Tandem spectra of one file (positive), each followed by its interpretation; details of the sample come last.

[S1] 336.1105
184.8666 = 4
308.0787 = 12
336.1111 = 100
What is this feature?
Likely formula C17H13N5O3 ([M+H]+, ion C17H14N5O3+). A better scan would help confirm this. tR 7.4 min.
Fragment ions: 336.1111 precursor; 308.0787 C15H10N5O3+ (C2H4 lost)

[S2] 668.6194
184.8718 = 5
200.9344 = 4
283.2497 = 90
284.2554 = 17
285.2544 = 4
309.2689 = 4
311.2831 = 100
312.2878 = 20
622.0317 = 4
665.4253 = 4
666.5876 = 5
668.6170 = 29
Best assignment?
Best ion formula, uncertain: C41H82NO5+. A better scan would help confirm this. tR 6.5 min.

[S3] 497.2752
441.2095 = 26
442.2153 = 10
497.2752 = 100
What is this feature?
Best ion formula, uncertain: C26H34N8NaO+. A better scan would help confirm this. tR 5.7 min.

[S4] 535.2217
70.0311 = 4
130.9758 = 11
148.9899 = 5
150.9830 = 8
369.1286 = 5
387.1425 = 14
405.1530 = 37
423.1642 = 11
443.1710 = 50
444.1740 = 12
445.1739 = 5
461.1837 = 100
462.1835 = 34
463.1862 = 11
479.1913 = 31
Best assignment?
Formula candidates: C21H41N2NaO8PS+, score 0.26. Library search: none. tR 4.9 min.

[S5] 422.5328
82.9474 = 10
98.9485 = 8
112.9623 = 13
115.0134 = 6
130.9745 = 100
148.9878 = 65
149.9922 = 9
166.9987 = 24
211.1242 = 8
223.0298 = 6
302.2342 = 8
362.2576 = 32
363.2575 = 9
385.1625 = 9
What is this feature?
Likely inorganic or metal-containing ion. tR 5.3 min.

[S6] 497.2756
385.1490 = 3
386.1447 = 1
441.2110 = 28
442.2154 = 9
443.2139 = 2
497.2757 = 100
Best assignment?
Best ion formula, uncertain: C26H34N8NaO+. A better scan would help confirm this. tR 5.7 min.
Fragment ions: 497.2757 precursor; 441.2110 C22H26N8NaO+ (C4H8 lost); 385.1490 C18H18N8NaO+ (C8H16 lost)

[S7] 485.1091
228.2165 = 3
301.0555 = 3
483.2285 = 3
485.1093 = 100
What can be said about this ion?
Likely siloxane background ion. A better scan would help confirm this. tR 5.8 min.

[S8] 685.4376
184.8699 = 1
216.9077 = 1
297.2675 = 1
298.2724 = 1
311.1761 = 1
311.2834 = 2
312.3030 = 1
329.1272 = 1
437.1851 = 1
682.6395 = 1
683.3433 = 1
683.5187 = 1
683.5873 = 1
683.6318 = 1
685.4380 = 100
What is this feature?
Best ion formula, uncertain: C37H67O7P2+. A better scan would help confirm this. tR 7.3 min.

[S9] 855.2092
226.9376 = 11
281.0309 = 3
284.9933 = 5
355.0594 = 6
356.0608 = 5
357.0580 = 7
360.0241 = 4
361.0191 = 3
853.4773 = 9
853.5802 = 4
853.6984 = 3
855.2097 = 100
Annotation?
Best ion formula, uncertain: C42H40NaO18+. A better scan would help confirm this. tR 7.6 min.
Fragment ions: 855.2097 precursor; 361.0191 C16H9O10+; 357.0580 C16H14NaO8+; 284.9933 C3H9O15+

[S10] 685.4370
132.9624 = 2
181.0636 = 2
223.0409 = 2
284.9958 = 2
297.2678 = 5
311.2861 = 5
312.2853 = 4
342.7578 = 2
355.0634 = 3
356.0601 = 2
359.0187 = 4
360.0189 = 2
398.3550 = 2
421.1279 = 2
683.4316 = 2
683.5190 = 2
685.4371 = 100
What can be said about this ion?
Composition C42H63NaO4P+; not identified further. This ion alone may not settle the call. tR 6.9 min.

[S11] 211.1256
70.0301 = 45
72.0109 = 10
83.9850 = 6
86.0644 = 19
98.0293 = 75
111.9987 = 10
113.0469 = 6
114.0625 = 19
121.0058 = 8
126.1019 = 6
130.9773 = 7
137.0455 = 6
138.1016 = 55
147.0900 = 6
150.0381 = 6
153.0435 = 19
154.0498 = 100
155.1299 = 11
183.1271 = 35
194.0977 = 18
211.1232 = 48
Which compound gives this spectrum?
Precursor loses NH3 to 194.0977. No formula scored well. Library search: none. tR 5.0 min.

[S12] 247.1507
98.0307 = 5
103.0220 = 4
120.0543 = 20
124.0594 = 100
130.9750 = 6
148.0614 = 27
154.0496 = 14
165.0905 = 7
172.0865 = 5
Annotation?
No formula scored well. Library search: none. tR 5.7 min.

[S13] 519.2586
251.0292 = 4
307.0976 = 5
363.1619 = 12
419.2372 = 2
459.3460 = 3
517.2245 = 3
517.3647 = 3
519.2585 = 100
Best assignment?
Best ion formula, uncertain: C27H36N4NaO5+. This ion alone may not settle the call. tR 5.8 min.
Fragment ions: 519.2585 precursor; 363.1619 C26H21NO+•; 307.0976 C19H15O4+; 251.0292 C11H6N3NaO3+•

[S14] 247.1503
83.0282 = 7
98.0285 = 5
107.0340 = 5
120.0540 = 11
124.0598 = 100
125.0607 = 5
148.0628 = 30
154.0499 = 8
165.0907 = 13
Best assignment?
No formula scored well. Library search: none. tR 6.3 min.

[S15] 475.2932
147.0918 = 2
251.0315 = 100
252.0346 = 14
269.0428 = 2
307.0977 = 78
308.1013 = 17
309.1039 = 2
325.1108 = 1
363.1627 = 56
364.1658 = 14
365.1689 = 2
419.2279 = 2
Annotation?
Best ion formula, uncertain: C26H35N8O+. This ion alone may not settle the call. Much of the strong signal is not assigned to this ion. tR 5.7 min.

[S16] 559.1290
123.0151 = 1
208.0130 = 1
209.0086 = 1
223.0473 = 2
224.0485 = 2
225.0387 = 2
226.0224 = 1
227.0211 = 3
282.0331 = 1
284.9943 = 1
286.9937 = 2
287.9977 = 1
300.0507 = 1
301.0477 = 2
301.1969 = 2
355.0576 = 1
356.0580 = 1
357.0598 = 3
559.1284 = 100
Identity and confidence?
Best ion formula, uncertain: C26H25ClN6NaO3S+. A better scan would help confirm this. tR 6.2 min.
Possible structures for C26H25ClN6O3S [M+Na]+ (probability): N#CCCN(C1CCCC1)S(=O)(=O)c1ccc(Nc2ncc3c(n2)-c2ccc(Cl)cc2NC(=O)C3)cc1: 8%; [C-]#[N+]CCN(C1CCCC1)S(=O)(=O)c1ccc(Nc2ncc3c(n2)-c2ccc(Cl)cc2NC(=O)C3)cc1: 3%; none of these: 89%
Fragment ions: 559.1284 precursor; 226.0224 C9H5N3NaO3+; 225.0387 C9H6N4NaO2+; 224.0485 C9H10N3O2S+; 209.0086 C7H7ClN2NaO2+; 208.0130 C8H8ClNNaO2+

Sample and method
MS platform: impact HD
Preparation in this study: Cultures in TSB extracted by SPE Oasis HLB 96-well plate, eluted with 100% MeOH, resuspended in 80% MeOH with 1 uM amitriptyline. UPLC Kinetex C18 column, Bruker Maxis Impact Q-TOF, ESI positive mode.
Run details: run type: pooled QC
Data set: Human Skin Microbiome Isolates
Repository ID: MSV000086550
